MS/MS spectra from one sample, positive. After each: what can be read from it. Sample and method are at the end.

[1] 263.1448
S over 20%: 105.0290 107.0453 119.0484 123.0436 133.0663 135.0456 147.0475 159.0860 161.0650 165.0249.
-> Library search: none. No confident formula. Observed at 3.0 min.

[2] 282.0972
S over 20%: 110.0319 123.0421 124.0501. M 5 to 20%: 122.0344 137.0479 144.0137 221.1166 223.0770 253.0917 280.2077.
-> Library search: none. No confident formula. Fragments with one fitting formula: 124.0501 C5H6N3O+, 122.0344 C5H4N3O+. Observed at 2.3 min.

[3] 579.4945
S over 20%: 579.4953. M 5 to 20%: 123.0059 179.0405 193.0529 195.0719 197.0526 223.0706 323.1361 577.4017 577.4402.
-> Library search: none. No confident formula. Observed at 7.6 min.

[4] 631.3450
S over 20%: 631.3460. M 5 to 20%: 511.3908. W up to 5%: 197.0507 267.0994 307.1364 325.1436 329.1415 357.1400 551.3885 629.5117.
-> [M+H]+ of C32H47FN6O4S; a weak lead is CC(C)N(C(=O)c1cc(F)ccc1Oc1cncnc1N1CC2(CCN(CC3CCC(NS(C)(=O)=O)CC3)CC2)C1)C(C)C or something close to it. Confidence 0.58. Observed at 6.6 min.
Fragment ions: 631.3460 C32H48FN6O4S+ precursor; 551.3885 C32H48FN6O+; 511.3908 C30H48FN6+; 357.1400 C15H22FN4O3S+; 329.1415 C17H18FN4O2+
Possible structures for C32H47FN6O4S [M+H]+ (probability): revumenib, CCN(C(=O)c1cc(F)ccc1Oc1cncnc1N1CC2(CCN(CC3CCC(NS(=O)(=O)CC)CC3)CC2)C1)C(C)C (0.30); CC(C)N(C(=O)c1cc(F)ccc1Oc1cncnc1N1CC2(CCN(CC3CCC(NS(C)(=O)=O)CC3)CC2)C1)C(C)C (0.03); other (0.67)

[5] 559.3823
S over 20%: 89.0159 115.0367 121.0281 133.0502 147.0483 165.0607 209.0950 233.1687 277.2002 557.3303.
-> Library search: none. No confident formula. Observed at 3.5 min.

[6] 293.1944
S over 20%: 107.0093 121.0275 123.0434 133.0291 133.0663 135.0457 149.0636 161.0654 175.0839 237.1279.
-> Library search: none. No confident formula. Observed at 3.0 min.

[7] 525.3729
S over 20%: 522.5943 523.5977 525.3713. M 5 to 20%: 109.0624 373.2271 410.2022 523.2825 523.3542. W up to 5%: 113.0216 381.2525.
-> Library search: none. No confident formula. Observed at 4.1 min.

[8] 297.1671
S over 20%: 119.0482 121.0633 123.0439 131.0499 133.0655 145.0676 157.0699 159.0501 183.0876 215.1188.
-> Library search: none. No confident formula. Observed at 2.9 min.

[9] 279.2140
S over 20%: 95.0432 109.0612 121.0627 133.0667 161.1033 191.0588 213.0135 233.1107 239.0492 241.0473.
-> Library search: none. No confident formula. Observed at 3.5 min.

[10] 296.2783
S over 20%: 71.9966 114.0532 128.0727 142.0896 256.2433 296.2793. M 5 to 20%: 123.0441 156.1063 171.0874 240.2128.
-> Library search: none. No confident formula. Observed at 4.1 min.

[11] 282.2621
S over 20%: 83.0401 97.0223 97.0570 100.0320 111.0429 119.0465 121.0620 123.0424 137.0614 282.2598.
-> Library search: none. No confident formula. Observed at 4.8 min.

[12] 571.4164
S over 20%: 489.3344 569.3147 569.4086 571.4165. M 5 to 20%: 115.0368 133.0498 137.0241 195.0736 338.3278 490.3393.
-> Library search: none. No confident formula. Fragments with one fitting formula: 133.0498 C5H9O4+. Observed at 4.3 min.

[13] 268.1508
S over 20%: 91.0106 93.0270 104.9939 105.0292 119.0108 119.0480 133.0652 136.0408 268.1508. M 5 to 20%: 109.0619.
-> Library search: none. No confident formula. Observed at 3.3 min.

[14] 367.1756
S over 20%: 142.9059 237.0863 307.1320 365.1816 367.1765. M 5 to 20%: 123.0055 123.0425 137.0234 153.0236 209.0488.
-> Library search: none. No confident formula. Observed at 5.8 min.

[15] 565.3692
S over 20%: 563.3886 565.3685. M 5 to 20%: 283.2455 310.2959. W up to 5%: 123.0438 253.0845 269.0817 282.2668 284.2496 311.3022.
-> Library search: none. No confident formula. Observed at 4.0 min.

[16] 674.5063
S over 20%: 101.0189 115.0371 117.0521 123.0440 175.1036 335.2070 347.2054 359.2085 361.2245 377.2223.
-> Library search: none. No confident formula. Observed at 3.3 min.

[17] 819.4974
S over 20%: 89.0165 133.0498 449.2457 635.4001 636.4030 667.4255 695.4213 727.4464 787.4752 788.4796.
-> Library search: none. No confident formula. Fragments with one fitting formula: 133.0498 C5H9O4+. Observed at 4.0 min.

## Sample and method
Sample origin: Pseudo-nitzschia multistriata
MS platform: impact HD
Material: culture supernatant (exometabolome)
Extract: methanol; C18 solid phase extraction
Study: Pseudo-nitzschia multistriata
